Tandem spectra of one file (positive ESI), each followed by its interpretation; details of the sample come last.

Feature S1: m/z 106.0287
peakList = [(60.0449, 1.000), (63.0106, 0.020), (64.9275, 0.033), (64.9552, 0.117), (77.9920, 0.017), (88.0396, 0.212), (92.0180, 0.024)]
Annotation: Best ion formula, uncertain: C6H4NO+. This ion alone may not settle the call. Much of the strong signal is not assigned to this ion. tR 6.6 min.

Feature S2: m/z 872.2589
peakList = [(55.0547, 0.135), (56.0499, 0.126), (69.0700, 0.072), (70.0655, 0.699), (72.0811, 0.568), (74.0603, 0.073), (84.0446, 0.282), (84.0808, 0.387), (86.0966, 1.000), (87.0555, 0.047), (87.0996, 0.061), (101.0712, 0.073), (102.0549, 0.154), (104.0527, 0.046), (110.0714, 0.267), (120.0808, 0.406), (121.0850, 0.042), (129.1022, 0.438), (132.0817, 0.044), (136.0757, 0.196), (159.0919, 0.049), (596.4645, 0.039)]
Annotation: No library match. Formula: undetermined. tR 5.0 min.

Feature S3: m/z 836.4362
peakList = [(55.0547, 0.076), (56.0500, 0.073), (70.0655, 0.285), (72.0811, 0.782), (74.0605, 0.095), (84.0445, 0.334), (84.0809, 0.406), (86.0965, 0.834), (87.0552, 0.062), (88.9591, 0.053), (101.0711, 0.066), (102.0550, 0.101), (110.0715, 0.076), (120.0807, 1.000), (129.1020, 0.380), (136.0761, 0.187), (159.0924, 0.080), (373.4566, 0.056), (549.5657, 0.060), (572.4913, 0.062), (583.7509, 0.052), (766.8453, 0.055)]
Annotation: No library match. Formula: undetermined. tR 5.5 min.

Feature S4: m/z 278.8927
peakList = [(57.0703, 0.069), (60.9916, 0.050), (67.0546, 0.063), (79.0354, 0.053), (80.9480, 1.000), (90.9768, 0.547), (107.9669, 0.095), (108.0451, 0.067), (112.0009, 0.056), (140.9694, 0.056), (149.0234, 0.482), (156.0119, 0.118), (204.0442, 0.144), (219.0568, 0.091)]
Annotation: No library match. Formula: undetermined. tR 7.4 min.

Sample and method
This injection: a blank or control run
